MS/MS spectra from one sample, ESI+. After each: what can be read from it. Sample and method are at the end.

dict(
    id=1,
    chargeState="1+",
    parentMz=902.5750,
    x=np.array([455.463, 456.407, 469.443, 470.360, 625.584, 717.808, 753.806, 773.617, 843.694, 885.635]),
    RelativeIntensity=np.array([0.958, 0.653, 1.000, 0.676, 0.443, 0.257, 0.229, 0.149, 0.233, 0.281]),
    ann=["", "", "", "C23H53NO6P+", "", "", "", "", "", ""]
)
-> Tentative composition C47H85NO13P+. RT = 2665 s

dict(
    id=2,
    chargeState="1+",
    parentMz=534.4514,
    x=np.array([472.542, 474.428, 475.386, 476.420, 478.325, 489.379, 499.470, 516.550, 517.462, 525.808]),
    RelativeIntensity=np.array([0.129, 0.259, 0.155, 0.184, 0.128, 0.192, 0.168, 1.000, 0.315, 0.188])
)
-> Tentative composition C33H60NO4+. Much of the strong signal is not assigned to this ion. RT = 2633 s

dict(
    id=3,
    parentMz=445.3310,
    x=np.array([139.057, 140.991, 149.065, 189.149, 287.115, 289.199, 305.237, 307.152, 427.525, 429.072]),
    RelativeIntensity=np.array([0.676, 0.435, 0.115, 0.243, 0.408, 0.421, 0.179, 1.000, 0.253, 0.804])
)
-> Tentative composition C28H45O4+. A better scan would help confirm this. Much of the strong signal is not assigned to this ion. RT = 2589 s

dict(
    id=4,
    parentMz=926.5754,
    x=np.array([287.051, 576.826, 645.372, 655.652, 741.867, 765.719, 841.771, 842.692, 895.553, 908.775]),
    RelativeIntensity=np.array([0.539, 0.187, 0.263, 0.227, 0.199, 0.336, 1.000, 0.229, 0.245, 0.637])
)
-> Tentative composition C49H85NO13P+. Much of the strong signal is not assigned to this ion. RT = 2551 s

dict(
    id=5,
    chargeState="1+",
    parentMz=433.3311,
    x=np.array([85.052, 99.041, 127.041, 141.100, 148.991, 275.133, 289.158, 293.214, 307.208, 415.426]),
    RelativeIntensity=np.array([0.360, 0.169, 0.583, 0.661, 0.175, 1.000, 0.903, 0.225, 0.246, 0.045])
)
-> Tentative composition C27H45O4+. A better scan would help confirm this. Much of the strong signal is not assigned to this ion. RT = 2567 s

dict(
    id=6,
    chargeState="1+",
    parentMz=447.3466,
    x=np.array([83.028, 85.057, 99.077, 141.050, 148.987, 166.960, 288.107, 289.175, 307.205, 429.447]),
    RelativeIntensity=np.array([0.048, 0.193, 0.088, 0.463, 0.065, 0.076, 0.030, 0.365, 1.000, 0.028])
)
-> Tentative composition C28H47O4+. A better scan would help confirm this. Much of the strong signal is not assigned to this ion. RT = 2612 s

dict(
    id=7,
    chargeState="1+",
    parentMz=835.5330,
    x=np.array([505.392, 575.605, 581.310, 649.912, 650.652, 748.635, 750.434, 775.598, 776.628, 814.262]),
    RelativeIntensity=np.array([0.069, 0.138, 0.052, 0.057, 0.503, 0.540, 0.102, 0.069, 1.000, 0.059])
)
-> Tentative composition C43H80O13P+. This ion alone may not settle the call. Much of the strong signal is not assigned to this ion. RT = 2610 s

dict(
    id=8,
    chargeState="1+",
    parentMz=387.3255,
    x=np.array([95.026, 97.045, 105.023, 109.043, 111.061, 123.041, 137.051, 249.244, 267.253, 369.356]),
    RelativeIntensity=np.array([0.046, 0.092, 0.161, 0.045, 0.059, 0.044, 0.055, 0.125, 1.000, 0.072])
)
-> Ion formula C26H43O2+; adduct and structure open. A better scan would help confirm this. Much of the strong signal is not assigned to this ion. RT = 2605 s

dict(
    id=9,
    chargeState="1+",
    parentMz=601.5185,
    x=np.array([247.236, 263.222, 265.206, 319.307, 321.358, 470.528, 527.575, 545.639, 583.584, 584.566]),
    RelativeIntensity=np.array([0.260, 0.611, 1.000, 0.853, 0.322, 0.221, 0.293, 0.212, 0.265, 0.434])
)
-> Tentative composition C39H69O4+. A better scan would help confirm this. Much of the strong signal is not assigned to this ion. RT = 2653 s

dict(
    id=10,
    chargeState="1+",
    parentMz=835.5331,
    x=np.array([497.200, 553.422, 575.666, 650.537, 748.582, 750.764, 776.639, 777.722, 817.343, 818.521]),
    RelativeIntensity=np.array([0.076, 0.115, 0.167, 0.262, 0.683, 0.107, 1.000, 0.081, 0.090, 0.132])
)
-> Tentative composition C43H80O13P+. This ion alone may not settle the call. Much of the strong signal is not assigned to this ion. RT = 2537 s

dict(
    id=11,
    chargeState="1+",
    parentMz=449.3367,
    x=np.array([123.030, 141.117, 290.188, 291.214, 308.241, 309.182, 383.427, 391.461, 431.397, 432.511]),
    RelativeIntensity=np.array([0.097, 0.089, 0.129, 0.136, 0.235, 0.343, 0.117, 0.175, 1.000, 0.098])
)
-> Tentative composition C26H45N2O4+. A better scan would help confirm this. Much of the strong signal is not assigned to this ion. RT = 2597 s

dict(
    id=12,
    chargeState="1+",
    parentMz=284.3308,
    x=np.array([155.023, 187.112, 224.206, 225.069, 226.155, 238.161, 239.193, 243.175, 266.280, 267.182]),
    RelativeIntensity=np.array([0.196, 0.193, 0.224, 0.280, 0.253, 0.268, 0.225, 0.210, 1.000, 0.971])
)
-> Tentative composition C19H42N+. Much of the strong signal is not assigned to this ion. RT = 2561 s

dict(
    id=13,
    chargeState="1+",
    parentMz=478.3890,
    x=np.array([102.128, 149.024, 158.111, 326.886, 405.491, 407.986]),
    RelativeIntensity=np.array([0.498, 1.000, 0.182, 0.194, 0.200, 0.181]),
    ann=["", "C8H5O3+", "", "", "", ""]
)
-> Tentative composition C29H52NO4+. RT = 2532 s

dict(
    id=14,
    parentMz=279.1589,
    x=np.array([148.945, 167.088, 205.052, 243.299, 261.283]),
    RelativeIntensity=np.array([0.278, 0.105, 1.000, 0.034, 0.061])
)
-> Ion formula C16H23O4+; adduct and structure open. A better scan would help confirm this. Much of the strong signal is not assigned to this ion. RT = 2535 s

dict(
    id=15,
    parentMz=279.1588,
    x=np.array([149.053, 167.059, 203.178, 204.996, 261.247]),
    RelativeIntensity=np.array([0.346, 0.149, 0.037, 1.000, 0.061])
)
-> Ion formula C16H23O4+; adduct and structure open. A better scan would help confirm this. Much of the strong signal is not assigned to this ion. RT = 2598 s

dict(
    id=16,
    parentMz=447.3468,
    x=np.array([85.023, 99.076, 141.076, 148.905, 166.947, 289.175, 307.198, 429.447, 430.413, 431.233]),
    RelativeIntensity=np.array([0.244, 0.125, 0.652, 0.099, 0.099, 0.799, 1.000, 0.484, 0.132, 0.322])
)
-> Tentative composition C28H47O4+. Much of the strong signal is not assigned to this ion. RT = 2554 s

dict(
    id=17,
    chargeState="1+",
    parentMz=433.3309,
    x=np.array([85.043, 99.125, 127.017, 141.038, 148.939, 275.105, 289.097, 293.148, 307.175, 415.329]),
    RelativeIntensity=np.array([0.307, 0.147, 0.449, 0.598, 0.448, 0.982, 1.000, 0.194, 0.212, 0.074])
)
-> Tentative composition C27H45O4+. A better scan would help confirm this. Much of the strong signal is not assigned to this ion. RT = 2630 s

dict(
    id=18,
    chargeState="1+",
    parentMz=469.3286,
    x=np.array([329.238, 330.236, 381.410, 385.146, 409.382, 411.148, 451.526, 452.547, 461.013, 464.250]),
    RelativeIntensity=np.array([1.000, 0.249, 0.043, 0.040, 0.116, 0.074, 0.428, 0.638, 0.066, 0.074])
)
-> Tentative composition C28H46NaO4+. A better scan would help confirm this. RT = 2607 s

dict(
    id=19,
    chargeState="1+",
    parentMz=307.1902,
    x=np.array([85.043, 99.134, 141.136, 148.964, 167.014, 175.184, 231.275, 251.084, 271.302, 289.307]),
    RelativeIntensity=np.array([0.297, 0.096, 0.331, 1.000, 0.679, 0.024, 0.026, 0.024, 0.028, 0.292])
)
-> Ion formula C18H27O4+; adduct and structure open. A better scan would help confirm this. Much of the strong signal is not assigned to this ion. RT = 2660 s

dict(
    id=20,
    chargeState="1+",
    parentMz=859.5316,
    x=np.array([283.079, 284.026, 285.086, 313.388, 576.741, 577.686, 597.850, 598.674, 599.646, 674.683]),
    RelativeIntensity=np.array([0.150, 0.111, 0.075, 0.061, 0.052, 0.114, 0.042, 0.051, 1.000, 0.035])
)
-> Tentative composition C45H80O13P+. A better scan would help confirm this. Much of the strong signal is not assigned to this ion. RT = 2560 s

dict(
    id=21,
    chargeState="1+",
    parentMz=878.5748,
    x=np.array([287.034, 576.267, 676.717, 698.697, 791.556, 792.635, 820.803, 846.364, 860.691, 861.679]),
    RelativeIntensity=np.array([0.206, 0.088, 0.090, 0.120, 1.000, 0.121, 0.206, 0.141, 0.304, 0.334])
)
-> Tentative composition C45H85NO13P+. RT = 2668 s

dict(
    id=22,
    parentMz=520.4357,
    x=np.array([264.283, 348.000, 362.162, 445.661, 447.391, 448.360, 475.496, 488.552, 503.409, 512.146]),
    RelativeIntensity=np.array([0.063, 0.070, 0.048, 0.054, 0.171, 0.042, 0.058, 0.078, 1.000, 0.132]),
    ann=["", "", "", "", "", "", "", "", "C32H55O4+ (NH3 lost)", ""]
)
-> Tentative composition C32H58NO4+. RT = 2669 s.
Chance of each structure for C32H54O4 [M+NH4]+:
Docosyl trans-ferulate, CCCCCCCCCCCCCCCCCCCCCCOC(=O)C=Cc1ccc(O)c(OC)c1 (11%)
none of these (89%)

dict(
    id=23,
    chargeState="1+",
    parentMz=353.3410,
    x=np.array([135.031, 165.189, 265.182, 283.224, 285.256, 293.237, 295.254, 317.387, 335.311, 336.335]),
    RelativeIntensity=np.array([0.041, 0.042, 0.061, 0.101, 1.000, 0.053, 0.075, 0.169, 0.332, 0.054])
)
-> Tentative composition C23H45O2+. A better scan would help confirm this. Much of the strong signal is not assigned to this ion. RT = 2600 s

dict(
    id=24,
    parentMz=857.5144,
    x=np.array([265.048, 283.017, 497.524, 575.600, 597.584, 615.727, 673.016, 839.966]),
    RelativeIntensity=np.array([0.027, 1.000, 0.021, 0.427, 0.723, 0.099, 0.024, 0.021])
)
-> Tentative composition C43H79NaO13P+. RT = 2578 s

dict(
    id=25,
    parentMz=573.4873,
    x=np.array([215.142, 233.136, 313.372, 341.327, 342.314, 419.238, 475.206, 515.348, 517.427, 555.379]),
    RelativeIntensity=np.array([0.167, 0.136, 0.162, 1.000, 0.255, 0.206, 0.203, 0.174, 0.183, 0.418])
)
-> Tentative composition C37H65O4+. A better scan would help confirm this. Much of the strong signal is not assigned to this ion. RT = 2572 s

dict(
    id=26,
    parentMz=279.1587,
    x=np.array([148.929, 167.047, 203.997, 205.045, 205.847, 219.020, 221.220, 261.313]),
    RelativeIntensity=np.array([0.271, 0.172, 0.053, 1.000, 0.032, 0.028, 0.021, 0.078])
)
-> Ion formula C16H23O4+; adduct and structure open. A better scan would help confirm this. Much of the strong signal is not assigned to this ion. RT = 2658 s

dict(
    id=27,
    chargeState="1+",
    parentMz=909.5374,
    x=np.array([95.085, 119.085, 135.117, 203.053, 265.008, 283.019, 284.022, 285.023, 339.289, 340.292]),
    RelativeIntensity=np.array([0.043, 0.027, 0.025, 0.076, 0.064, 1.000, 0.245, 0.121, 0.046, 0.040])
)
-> Tentatively the lipid PI 38:5 (C47H81O13P, [M+Na]+). What was isolated is the M+2 isotope of that ion. RT = 2634 s

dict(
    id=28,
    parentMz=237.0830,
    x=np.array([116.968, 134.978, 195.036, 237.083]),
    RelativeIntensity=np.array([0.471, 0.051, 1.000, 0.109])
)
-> Probably not a sample metabolite as such: calcium adduct ion, CaC8H21O3S+. RT = 2582 s

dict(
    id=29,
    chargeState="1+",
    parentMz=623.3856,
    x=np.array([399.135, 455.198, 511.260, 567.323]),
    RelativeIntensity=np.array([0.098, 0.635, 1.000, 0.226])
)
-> Losses from the precursor: C4H8 to 567.323. Ranked ion formulas (unconfirmed): C38H56O5P+ (96% of fragment height). RT = 2561 s

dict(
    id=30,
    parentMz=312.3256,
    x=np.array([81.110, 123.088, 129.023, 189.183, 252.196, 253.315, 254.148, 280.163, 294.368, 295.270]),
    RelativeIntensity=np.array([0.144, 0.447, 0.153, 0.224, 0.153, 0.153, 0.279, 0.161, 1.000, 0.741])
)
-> Tentative composition C20H42NO+. A better scan would help confirm this. Much of the strong signal is not assigned to this ion. RT = 2555 s

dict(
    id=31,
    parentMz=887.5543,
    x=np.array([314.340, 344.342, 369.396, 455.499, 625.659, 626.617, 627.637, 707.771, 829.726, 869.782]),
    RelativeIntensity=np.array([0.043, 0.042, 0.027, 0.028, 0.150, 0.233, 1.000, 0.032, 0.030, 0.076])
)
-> Tentative composition C47H82O13P+. What was isolated is the M+2 isotope of that ion. RT = 2628 s

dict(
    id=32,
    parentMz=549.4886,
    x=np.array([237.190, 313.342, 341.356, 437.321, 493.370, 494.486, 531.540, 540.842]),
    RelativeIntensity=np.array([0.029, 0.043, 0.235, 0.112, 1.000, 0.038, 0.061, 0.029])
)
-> Ion formula C35H65O4+; adduct and structure open. A better scan would help confirm this. Much of the strong signal is not assigned to this ion. RT = 2626 s

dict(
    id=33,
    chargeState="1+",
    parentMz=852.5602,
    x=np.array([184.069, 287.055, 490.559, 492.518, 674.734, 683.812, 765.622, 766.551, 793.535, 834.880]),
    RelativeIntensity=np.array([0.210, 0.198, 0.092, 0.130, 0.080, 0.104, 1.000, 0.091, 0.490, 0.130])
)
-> Tentative composition C43H83NO13P+. This ion alone may not settle the call. Much of the strong signal is not assigned to this ion. RT = 2570 s

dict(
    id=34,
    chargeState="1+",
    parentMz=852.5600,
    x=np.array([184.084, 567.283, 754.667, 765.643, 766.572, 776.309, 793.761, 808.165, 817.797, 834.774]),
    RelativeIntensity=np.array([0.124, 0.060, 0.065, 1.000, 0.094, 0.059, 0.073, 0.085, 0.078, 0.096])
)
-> Tentative composition C43H83NO13P+. This ion alone may not settle the call. Much of the strong signal is not assigned to this ion. RT = 2637 s

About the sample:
Organism or sample type: Homo sapiens
Acquired on: LTQ Orbitrap Velos
Preparation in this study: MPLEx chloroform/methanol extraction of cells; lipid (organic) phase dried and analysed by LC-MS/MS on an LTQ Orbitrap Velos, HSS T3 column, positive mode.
Treatment: icMERS-CoV infection
Time: 24 h
Method: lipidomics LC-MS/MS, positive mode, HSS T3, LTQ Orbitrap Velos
Material: primary lung fibroblasts
Title: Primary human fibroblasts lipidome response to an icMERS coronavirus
